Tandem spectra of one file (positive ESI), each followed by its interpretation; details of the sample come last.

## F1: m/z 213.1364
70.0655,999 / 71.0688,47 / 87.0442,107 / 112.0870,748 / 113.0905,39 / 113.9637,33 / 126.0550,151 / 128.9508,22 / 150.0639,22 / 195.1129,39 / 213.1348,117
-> Small ions: 70.0655 C4H8N+. No confident formula. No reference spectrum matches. Retention time: 0.4 min.

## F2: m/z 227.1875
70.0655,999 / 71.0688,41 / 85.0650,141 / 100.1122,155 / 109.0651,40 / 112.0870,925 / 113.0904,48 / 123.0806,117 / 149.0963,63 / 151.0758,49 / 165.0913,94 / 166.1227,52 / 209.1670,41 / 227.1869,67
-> Small ions: 100.1122 C6H14N+, 70.0655 C4H8N+. Candidate ion formulas, none certain: C11H23N4O+ 0.10. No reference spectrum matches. Retention time: 1.4 min.

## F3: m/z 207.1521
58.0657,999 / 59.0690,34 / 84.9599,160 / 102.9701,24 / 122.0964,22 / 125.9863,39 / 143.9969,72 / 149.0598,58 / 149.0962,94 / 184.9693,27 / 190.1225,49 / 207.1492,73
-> Small ions: 58.0657 C3H8N+. Candidate ion formulas, none certain: C9H23N2OS+ 0.34. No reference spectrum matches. Retention time: 1.5 min.

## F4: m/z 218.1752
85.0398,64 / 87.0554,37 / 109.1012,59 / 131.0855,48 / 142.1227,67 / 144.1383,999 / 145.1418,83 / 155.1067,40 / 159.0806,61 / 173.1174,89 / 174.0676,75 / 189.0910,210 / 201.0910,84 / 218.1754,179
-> Ion C11H24NO3+, likely [M+H]+ of C11H23NO3; structure open. Estimated probability 0.81. Retention time: 2.1 min.
Peak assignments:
  218.1754 = precursor
  173.1174 = C9H17O3+ loss of C2H7N
  155.1067 = C9H15O2+ loss of C2H9NO
  144.1383 = C8H18NO+ loss of C3H6O2
  142.1227 = C8H16NO+ loss of C3H8O2
  109.1012 = C8H13+

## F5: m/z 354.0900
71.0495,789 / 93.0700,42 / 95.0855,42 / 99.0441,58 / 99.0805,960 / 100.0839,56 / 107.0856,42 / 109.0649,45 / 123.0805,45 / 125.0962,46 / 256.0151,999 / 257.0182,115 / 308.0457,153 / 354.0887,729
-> Small ions: 71.0495 C4H7O+. Candidate ion formulas, none certain: C19H17NO4P+ 0.26. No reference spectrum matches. Retention time: 2.8 min.

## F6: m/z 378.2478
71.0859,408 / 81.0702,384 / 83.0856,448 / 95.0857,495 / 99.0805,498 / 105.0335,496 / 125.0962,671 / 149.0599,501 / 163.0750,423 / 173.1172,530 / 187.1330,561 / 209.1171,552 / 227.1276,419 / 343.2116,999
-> Tentative composition C18H36NO7+. Estimated probability 0.70. Retention time: 3.5 min.
Peak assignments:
  343.2116 = C18H31O6+ loss of H2O + NH3
  187.1330 = C10H19O3+
  173.1172 = C9H17O3+
  163.0750 = C10H11O2+
  149.0599 = C9H9O2+
  125.0962 = C8H13O+
  105.0335 = C7H5O+
  99.0805 = C6H11O+
  95.0857 = C7H11+
  83.0856 = C6H11+
  81.0702 = C6H9+
  71.0859 = C5H11+

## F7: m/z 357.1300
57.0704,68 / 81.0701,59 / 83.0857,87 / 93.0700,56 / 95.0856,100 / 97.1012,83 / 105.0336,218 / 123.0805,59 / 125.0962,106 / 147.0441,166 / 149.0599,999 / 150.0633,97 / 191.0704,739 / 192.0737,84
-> Small ions: 125.0962 C8H13O+, 97.1012 C7H13+, 95.0856 C7H11+, 93.0700 C7H9+, 83.0857 C6H11+, 81.0701 C6H9+, 57.0704 C4H9+. Candidate ion formulas, none certain: C15H21N2O8+ 0.37. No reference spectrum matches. Retention time: 3.7 min.

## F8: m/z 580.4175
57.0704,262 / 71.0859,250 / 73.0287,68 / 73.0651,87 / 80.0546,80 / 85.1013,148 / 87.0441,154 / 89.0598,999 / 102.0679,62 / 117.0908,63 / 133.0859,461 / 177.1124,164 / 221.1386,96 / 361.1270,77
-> Small ions: 89.0598 C4H9O2+, 87.0441 C4H7O2+, 85.1013 C6H13+, 73.0651 C4H9O+, 73.0287 C3H5O2+, 71.0859 C5H11+, 57.0704 C4H9+. Candidate ion formulas, none certain: C33H58NO7+ 0.14. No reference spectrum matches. Retention time: 4.6 min.

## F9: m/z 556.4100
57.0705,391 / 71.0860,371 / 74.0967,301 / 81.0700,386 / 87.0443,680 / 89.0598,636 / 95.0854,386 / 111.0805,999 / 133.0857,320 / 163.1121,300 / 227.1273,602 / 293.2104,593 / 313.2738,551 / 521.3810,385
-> Small ions: 163.1121 C11H15O+, 95.0854 C7H11+, 89.0598 C4H9O2+, 87.0443 C4H7O2+, 81.0700 C6H9+, 74.0967 C4H12N+, 71.0860 C5H11+, 57.0705 C4H9+. No confident formula. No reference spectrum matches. Retention time: 5.5 min.

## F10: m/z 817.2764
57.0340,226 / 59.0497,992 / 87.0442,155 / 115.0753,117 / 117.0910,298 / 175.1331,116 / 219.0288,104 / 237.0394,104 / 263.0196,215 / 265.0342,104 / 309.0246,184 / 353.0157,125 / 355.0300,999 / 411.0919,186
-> Small ions: 87.0442 C4H7O2+, 59.0497 C3H7O+, 57.0340 C3H5O+. No confident formula. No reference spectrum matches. Retention time: 5.8 min.

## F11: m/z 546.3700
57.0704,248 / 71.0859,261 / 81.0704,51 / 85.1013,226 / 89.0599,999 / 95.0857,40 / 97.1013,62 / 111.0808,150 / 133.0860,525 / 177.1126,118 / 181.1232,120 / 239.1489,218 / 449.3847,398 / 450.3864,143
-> [M+NH4]+ of C25H52O9S; probably CCCCCCCCCCCCCCCOCCOCCOCCOCCOCCOS(=O)(=O)O or a near isomer. Likely class: Organic sulfuric acids and derivatives. Estimated probability 0.70. Retention time: 5.9 min.
Possible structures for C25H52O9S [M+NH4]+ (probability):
  CCCCCCCCCCCCCCCOCCOCCOCCOCCOCCOS(=O)(=O)O: 70%
  other: 30%
Peak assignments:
  449.3847 = C25H53O6+ loss of H3NO3S
  239.1489 = C10H23O6+
  181.1232 = C11H17O2+
  177.1126 = C8H17O4+
  133.0860 = C6H13O3+
  111.0808 = C7H11O+
  97.1013 = C7H13+
  89.0599 = C4H9O2+
  85.1013 = C6H13+
  81.0704 = C6H9+
  71.0859 = C5H11+
  57.0704 = C4H9+

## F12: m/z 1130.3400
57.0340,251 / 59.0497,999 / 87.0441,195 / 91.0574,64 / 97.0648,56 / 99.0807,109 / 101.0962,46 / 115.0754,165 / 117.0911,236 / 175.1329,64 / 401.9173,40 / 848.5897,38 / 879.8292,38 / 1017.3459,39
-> Small ions: 99.0807 C6H11O+, 87.0441 C4H7O2+, 59.0497 C3H7O+, 57.0340 C3H5O+. No confident formula. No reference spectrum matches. Retention time: 6.2 min.

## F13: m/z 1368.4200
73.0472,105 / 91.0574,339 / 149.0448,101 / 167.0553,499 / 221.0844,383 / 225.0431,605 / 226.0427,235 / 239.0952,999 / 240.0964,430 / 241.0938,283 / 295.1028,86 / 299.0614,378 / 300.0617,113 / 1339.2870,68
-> Likely siloxane background ion. Estimated probability 0.95. Retention time: 6.4 min.

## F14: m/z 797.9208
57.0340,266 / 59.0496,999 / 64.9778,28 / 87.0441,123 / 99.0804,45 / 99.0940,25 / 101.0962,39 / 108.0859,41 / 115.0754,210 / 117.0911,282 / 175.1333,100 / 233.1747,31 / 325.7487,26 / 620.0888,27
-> Small ions: 87.0441 C4H7O2+, 59.0496 C3H7O+, 57.0340 C3H5O+. No confident formula. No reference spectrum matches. Retention time: 6.6 min.

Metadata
Species: Homo sapiens
Acquired on: Q Exactive
Study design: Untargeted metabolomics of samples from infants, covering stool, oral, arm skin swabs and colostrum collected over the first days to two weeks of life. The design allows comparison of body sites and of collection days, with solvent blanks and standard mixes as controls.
Extract: ethanol-water (9:1)
Material: colostrum
Method: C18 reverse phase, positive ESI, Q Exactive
